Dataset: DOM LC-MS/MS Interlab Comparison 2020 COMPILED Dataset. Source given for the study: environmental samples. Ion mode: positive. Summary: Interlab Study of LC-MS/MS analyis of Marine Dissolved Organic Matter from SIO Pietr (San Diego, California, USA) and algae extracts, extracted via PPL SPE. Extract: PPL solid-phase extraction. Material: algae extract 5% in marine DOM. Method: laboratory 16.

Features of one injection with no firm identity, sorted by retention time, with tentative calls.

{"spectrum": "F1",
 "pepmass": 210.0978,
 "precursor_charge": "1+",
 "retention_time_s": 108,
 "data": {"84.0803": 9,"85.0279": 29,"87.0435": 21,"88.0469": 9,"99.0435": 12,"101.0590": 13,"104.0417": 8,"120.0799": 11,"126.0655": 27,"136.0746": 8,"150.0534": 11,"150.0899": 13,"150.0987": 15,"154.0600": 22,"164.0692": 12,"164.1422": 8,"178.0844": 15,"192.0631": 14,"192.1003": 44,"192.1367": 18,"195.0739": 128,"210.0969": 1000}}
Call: Likely formula C8H11N5O2 ([M+H]+, ion C8H12N5O2+). Confidence 0.89.

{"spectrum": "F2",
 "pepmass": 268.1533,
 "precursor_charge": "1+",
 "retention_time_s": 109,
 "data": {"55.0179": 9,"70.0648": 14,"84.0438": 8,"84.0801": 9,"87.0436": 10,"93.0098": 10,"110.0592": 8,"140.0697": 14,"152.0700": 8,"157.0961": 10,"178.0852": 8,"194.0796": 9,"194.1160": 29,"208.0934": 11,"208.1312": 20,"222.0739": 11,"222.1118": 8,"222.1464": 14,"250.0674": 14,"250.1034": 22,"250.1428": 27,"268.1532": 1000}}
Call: Precursor loses H2O to 250.1428, C2H6O to 222.1118, C2H4O2 to 208.1312. Assigned ions: 250.1428 C14H20NO3+, 194.1160 C11H16NO2+. Ion formula probably C14H22NO4+. Confidence 0.85.

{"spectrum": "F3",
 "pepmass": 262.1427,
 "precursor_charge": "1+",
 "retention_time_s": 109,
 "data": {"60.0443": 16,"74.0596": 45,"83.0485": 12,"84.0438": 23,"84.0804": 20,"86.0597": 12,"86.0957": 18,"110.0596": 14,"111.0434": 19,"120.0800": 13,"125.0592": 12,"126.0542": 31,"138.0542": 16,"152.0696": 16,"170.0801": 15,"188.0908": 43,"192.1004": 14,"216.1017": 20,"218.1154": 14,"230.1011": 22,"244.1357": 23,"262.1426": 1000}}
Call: Precursor loses C2H6O to 216.1017. Fragments: 216.1017 C13H14NO2+, 126.0542 C6H8NO2+, 84.0438 C4H6NO+, 74.0596 C3H8NO+. Ion formula probably C15H20NO3+. Confidence 0.87.

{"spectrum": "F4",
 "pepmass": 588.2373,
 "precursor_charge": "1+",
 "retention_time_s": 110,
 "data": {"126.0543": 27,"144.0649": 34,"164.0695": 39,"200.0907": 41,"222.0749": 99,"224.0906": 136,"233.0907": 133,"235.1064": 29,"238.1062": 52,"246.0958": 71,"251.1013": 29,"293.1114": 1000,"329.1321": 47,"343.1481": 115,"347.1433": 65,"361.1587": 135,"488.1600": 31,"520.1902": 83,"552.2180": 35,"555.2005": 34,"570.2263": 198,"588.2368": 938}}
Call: Precursor loses H2O to 570.2263. Formula candidates: C25H38N3O13+, score 0.16. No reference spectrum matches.

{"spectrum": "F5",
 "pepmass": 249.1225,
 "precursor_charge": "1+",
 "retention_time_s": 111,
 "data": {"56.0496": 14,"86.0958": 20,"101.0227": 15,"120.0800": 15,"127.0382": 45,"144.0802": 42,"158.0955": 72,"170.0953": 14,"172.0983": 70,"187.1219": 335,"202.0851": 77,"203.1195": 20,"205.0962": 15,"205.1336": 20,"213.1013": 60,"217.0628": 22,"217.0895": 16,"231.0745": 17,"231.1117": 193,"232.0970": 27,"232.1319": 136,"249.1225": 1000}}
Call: Precursor loses H2O to 231.1117, 2 H2O to 213.1013. Fragments: 231.1117 C13H15N2O2+, 202.0851 C12H12NO2+, 187.1219 C12H15N2+, 158.0955 C11H12N+. Likely formula C13H16N2O3 ([M+H]+, ion C13H17N2O3+). Confidence 0.89.

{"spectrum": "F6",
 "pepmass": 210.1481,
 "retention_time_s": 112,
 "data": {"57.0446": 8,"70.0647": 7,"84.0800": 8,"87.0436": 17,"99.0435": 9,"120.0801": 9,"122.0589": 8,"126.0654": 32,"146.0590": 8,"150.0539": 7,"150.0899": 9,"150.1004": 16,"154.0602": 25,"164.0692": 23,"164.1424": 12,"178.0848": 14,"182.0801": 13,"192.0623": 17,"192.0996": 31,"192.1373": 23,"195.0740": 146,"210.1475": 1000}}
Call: Precursor loses H2O to 192.1373. Fragment formulas: 192.1373 C12H18NO+, 164.1424 C11H18N+, 87.0436 C4H7O2+. Ion formula probably C12H20NO2+.

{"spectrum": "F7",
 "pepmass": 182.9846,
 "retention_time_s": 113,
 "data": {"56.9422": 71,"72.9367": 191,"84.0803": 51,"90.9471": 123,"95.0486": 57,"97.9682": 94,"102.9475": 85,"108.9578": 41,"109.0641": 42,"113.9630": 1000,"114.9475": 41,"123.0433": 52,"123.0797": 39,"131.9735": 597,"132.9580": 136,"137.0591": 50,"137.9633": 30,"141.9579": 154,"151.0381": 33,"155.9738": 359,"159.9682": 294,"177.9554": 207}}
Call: Reads as iron adduct ion (FeC5H7N2O2+). Confidence 0.91.

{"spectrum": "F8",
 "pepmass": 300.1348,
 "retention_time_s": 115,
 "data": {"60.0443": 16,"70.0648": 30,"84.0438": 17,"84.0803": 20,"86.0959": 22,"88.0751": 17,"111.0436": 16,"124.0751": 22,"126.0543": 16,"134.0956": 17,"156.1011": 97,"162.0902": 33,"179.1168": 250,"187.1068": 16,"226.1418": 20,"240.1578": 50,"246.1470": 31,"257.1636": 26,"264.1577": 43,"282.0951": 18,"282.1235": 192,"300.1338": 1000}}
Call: Precursor loses H2O to 282.1235, HCl to 264.1577. Ion formula probably C15H23ClNO3+. This scan alone may not settle the call. Confidence 0.72.

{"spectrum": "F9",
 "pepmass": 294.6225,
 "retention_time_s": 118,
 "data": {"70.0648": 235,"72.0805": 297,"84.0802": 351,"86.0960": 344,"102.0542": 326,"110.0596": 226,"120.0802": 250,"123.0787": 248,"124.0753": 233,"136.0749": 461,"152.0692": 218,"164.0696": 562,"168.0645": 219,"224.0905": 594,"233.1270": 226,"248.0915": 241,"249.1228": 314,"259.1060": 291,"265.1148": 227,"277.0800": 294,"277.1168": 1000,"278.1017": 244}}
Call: Low-mass fragments fit 86.0960 C5H12N+, 84.0802 C5H10N+, 72.0805 C4H10N+. Possible markers: 86.0960 (leucine or isoleucine immonium), 84.0802 (lysine or pipecolate immonium). Formula: undetermined. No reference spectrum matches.

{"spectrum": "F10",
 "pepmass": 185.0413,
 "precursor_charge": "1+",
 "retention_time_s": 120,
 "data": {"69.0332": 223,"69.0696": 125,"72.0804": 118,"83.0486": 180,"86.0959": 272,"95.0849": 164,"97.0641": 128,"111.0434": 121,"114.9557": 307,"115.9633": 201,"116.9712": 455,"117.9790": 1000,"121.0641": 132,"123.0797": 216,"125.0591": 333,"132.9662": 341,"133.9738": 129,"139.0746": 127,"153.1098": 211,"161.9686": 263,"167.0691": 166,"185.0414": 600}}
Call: Low-mass fragments fit 83.0486 C5H7O+, 69.0332 C4H5O+. Formula: undetermined. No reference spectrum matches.

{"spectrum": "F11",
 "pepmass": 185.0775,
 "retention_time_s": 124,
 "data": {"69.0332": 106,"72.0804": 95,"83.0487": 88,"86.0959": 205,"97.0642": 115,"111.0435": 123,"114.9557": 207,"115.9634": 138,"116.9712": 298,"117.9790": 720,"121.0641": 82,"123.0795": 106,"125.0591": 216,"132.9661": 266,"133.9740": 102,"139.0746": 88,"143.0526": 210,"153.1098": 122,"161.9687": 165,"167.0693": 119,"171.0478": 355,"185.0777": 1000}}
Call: Low-mass fragments fit 111.0435 C6H7O2+. Formula: undetermined. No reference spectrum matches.

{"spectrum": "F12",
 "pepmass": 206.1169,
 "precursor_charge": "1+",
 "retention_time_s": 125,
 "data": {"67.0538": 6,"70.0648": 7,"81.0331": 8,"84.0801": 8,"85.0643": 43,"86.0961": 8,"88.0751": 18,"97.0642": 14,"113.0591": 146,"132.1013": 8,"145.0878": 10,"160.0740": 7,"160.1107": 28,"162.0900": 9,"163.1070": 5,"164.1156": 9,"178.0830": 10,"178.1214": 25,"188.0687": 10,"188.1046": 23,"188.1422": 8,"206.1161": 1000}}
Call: Precursor loses CO to 178.1214, CH2O2 to 160.1107. Fragment formulas: 178.1214 C11H16NO+, 160.1107 C11H14N+, 113.0591 C6H9O2+, 85.0643 C5H9O+. [M+H]+ of C12H15NO2; best candidate, uncertain: 5-oxo-N-phenylhexanamide, CC(=O)CCCC(=O)Nc1ccccc1. Confidence 0.60.
Candidates for C12H15NO2 [M+H]+, with the chance of each: 5-oxo-N-phenylhexanamide, CC(=O)CCCC(=O)Nc1ccccc1, p=60%; something else, p=40%

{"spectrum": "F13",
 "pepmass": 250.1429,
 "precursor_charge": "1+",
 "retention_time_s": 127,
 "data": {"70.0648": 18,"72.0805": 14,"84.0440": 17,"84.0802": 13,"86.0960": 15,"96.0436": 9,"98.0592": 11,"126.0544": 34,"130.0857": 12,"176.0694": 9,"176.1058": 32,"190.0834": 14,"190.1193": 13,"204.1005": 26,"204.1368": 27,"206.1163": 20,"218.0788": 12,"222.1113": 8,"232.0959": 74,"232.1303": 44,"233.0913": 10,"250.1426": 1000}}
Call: Precursor loses C2H4 to 222.1113, CH2O2 to 204.1368, C2H6O to 204.1005. Peaks explained: 204.1368 C13H18NO+, 204.1005 C12H14NO2+, 176.1058 C11H14NO+, 126.0544 C6H8NO2+. Ion formula probably C14H20NO3+. Confidence 0.90.

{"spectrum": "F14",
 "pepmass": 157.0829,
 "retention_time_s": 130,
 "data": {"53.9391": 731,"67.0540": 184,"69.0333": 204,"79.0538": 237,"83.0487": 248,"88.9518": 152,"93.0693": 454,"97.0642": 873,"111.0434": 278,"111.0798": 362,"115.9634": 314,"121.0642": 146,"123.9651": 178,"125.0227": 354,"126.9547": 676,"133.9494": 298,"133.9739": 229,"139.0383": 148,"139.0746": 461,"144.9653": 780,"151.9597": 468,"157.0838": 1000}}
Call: Ion formula probably C6H14NaO3+. This scan alone may not settle the call. Some main peaks are unassigned, so the spectrum may be mixed.

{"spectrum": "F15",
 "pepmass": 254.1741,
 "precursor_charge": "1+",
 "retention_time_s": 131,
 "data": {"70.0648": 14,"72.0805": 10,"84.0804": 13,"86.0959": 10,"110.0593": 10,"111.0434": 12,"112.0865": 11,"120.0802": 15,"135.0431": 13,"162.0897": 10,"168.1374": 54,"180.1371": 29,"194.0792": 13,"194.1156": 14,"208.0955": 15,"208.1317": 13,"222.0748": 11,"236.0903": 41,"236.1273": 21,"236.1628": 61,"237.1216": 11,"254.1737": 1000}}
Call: Precursor loses H2O to 236.1628, C2H6O to 208.1317. Ion formula probably C14H24NO3+. Confidence 0.79.

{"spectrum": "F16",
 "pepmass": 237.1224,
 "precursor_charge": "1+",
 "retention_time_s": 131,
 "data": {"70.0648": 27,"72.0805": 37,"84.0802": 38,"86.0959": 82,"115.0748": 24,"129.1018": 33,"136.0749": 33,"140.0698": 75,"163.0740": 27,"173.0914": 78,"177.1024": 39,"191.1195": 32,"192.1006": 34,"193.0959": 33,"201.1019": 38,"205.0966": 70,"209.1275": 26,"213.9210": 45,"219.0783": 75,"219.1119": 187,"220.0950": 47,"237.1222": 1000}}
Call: Precursor loses NH3 to 220.0950, H2O to 219.1119, CH4O to 205.0966, C2H4O2 to 177.1024. The ion is C12H17N2O3+. This scan alone may not settle the call. Confidence 0.97.

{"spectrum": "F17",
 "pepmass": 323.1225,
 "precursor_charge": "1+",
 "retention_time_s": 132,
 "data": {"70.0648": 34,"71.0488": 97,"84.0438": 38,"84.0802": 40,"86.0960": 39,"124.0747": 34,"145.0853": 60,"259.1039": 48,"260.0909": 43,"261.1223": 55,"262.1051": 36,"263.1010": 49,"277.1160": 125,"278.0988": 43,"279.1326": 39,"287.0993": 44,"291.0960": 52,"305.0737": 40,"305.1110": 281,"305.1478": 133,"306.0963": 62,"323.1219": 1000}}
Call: Precursor loses NH3 to 306.0963, H2O to 305.1110, CH4O to 291.0960, CH2O2 to 277.1160. The ion is C15H19N2O6+. This scan alone may not settle the call. Confidence 0.90.

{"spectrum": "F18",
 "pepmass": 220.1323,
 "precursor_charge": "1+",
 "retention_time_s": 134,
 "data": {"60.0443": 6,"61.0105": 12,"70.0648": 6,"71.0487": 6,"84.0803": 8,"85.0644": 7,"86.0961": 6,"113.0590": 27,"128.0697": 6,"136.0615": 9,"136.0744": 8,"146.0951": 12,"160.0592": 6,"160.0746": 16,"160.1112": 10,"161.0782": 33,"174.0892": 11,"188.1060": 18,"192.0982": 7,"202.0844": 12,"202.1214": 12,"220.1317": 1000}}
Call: Precursor loses H2O to 202.1214, CH4O to 188.1060, C2H4O2 to 160.1112. Fragment formulas: 188.1060 C12H14NO+, 160.0746 C10H10NO+, 113.0590 C6H9O2+. Likely formula C13H17NO2 ([M+H]+, ion C13H18NO2+). Confidence 0.81.

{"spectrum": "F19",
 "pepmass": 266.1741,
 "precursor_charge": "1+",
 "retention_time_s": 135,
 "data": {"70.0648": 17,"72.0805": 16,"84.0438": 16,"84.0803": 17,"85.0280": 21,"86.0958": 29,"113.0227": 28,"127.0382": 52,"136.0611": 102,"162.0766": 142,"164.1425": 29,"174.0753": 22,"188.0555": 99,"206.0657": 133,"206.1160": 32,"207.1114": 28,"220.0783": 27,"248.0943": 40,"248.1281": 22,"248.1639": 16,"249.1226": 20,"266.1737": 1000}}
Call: Precursor loses H2O to 248.1639. The ion is C15H24NO3+. This scan alone may not settle the call.

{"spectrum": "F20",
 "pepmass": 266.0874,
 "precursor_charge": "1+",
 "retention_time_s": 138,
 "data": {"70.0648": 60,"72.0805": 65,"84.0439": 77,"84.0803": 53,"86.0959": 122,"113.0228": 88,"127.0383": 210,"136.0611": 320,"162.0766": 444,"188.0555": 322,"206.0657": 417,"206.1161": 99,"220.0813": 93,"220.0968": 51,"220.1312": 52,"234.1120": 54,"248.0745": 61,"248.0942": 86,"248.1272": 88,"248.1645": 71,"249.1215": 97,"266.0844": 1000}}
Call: Precursor loses CH2O2 to 220.0813, C2H4O2 to 206.0657. Assigned ions: 206.0657 C8H8N5O2+, 162.0766 C7H8N5+. Likely formula C10H11N5O4 ([M+H]+, ion C10H12N5O4+). Confidence 0.88.

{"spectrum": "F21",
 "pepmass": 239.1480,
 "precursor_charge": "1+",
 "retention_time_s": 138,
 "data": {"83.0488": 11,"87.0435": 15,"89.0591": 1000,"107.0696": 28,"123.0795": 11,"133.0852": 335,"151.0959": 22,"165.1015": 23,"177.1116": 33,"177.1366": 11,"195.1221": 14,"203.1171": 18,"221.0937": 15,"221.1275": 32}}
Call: Fragment formulas: 133.0852 C6H13O3+, 89.0591 C4H9O2+. [M+H]+ of C10H22O6; probably pentaethylene glycol, OCCOCCOCCOCCOCCO or a near isomer. Likely class: Organooxygen compounds. Confidence 0.83.
Candidates for C10H22O6 [M+H]+, with the chance of each: pentaethylene glycol, OCCOCCOCCOCCOCCO, p=42%; something else, p=58%

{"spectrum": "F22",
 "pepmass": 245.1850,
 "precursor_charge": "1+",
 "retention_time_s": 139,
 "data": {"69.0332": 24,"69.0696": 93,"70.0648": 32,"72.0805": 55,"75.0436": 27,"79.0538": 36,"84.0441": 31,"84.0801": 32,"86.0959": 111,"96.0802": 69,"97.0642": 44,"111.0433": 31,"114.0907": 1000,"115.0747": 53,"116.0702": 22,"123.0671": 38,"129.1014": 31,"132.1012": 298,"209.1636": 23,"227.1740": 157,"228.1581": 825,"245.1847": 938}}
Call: Precursor loses NH3 to 228.1581, H2O to 227.1740. Main product ions: 228.1581 C12H22NO3+, 227.1740 C12H23N2O2+, 132.1012 C6H14NO2+, 114.0907 C6H12NO+. Likely N-(6-aminohexanoyl)-6-aminohexanoic acid, NCCCCCC(=O)NCCCCCC(=O)O (C12H24N2O3, [M+H]+). Likely class: Fatty Acyls. Confidence 0.72.
Candidates for C12H24N2O3 [M+H]+, with the chance of each: N-(6-aminohexanoyl)-6-aminohexanoic acid, NCCCCCC(=O)NCCCCCC(=O)O, p=72%; something else, p=28%
